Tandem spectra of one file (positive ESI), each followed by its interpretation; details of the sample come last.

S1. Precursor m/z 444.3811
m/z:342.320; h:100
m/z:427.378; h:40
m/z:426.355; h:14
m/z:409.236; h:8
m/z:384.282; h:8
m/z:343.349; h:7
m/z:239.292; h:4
Tentative composition C24H50N3O4+. This scan alone may not settle the call. Some main peaks are unassigned, so the spectrum may be mixed. Retention 578 s.

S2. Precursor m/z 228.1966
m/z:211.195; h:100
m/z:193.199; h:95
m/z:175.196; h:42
Tentative composition C13H26NO2+. This scan alone may not settle the call. Some main peaks are unassigned, so the spectrum may be mixed. Retention 582 s.

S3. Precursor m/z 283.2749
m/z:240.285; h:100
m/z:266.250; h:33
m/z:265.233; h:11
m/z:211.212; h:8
Tentative composition C17H35N2O+. This scan alone may not settle the call. Some main peaks are unassigned, so the spectrum may be mixed. Retention 583 s.

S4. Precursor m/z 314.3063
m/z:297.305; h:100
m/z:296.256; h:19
Tentative composition C19H40NO2+. Confidence 0.86. Retention 586 s.

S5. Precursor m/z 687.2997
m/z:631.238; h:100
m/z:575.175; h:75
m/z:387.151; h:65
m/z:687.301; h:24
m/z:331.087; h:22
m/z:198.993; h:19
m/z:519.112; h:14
Neutral losses: C4H8 to 631.238. Tentative formulas, best first: C29H52O16P+, score 0.26. Retention 591 s.

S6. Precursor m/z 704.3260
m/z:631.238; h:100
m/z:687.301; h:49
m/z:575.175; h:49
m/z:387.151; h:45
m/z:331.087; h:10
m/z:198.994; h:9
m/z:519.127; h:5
Neutral losses: NH3 to 687.301. Retention 591 s.

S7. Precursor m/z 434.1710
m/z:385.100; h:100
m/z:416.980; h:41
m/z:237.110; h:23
Tentative composition C22H26F2N3O2S+. This scan alone may not settle the call. Some main peaks are unassigned, so the spectrum may be mixed. Retention 604 s.

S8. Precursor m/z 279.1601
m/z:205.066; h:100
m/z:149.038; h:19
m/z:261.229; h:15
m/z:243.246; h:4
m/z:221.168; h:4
The ion is C16H23O4+. This scan alone may not settle the call. Some main peaks are unassigned, so the spectrum may be mixed. Retention 605 s.

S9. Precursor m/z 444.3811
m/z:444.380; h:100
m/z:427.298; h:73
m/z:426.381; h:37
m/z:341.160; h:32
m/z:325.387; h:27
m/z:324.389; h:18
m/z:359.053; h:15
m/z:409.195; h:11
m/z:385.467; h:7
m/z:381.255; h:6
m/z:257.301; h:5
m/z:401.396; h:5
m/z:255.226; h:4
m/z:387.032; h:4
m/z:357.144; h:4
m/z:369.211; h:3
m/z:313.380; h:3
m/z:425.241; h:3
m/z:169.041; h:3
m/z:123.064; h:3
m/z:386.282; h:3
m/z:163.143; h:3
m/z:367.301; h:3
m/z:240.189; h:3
Likely siloxane background ion. This scan alone may not settle the call. Confidence 0.93. Retention 609 s.

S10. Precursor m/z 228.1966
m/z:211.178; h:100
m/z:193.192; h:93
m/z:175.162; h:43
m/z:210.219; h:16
Tentative composition C13H26NO2+. This scan alone may not settle the call. Some main peaks are unassigned, so the spectrum may be mixed. Retention 613 s.

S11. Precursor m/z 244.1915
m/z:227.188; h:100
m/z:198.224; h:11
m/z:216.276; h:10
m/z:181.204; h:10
Tentative composition C13H26NO3+. Confidence 0.68. Retention 615 s.

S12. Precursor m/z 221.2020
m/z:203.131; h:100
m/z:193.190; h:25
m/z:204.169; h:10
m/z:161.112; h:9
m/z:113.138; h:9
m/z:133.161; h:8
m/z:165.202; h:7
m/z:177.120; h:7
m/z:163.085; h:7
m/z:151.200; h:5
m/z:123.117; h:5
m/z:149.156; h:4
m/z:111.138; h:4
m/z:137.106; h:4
Tentative composition C14H25N2+. This scan alone may not settle the call. Retention 619 s.

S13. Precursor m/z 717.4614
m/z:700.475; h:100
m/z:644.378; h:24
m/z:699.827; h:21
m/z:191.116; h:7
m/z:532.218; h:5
Tentative composition C42H61N4O6+. This scan alone may not settle the call. Some main peaks are unassigned, so the spectrum may be mixed. Retention 628 s.

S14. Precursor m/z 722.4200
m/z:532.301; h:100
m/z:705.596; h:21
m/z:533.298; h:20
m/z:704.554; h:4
Tentative composition C42H57N3NaO6+. This scan alone may not settle the call. Confidence 0.52. Retention 633 s.
Peaks:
532.301 = C31H43NNaO5+ (C11H14N2O lost)
Structure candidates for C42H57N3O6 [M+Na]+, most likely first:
25% Antioxidant TH-1790, Cc1cc(C(C)(C)C)c(O)c(C)c1Cn1c(=O)n(Cc2c(C)cc(C(C)(C)C)c(O)c2C)c(=O)n(Cc2c(C)cc(C(C)(C)C)c(O)c2C)c1=O
75% other

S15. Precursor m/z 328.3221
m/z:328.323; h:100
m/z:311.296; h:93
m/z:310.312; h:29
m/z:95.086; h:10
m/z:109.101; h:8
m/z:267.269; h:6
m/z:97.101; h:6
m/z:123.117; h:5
Likely NAE 18:0, CCCCCCCCCCCCCCCCCC(=O)NCCO or a close isomer (C20H41NO2, [M+H]+). Confidence 0.70. Retention 640 s.
Peaks:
328.323 = precursor
311.296 = C20H39O2+ (NH3 lost)
310.312 = C20H40NO+ (H2O lost)
267.269 = C18H35O+ (C2H7NO lost)
123.117 = C9H15+
109.101 = C8H13+
97.101 = C7H13+
95.086 = C7H11+
Structure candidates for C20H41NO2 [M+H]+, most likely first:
70% NAE 18:0, CCCCCCCCCCCCCCCCCC(=O)NCCO
30% other

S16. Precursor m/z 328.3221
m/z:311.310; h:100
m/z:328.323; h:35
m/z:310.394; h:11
The ion is C20H42NO2+. This scan alone may not settle the call. Some main peaks are unassigned, so the spectrum may be mixed. Retention 641 s.

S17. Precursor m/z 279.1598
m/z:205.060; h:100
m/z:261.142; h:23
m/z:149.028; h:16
The ion is C16H23O4+. This scan alone may not settle the call. Some main peaks are unassigned, so the spectrum may be mixed. Retention 644 s.

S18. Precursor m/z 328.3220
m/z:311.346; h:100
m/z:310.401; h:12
Tentative composition C20H42NO2+. This scan alone may not settle the call. Some main peaks are unassigned, so the spectrum may be mixed. Retention 653 s.

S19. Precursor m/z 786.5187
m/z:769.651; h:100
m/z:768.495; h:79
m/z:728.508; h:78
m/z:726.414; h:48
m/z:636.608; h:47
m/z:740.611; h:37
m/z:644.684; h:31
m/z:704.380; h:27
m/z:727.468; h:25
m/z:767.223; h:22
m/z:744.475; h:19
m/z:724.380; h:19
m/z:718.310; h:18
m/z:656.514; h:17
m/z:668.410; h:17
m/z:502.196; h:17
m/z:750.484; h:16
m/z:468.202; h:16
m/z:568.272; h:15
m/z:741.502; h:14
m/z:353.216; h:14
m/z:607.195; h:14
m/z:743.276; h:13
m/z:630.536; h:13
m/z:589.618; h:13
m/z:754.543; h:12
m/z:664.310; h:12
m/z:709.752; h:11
Neutral losses: C3H6 to 744.475, CH3NO to 741.502. Retention 658 s.

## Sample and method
Organism: Homo sapiens
Acquired on: LTQ Velos ETD
Study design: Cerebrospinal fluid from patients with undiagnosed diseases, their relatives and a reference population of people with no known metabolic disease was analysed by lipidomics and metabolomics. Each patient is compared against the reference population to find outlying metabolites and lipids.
Sample metadata: clinical group: reference population, no known metabolic disease; material: cerebrospinal fluid; method: LC-MS/MS lipidomics, positive mode
Study: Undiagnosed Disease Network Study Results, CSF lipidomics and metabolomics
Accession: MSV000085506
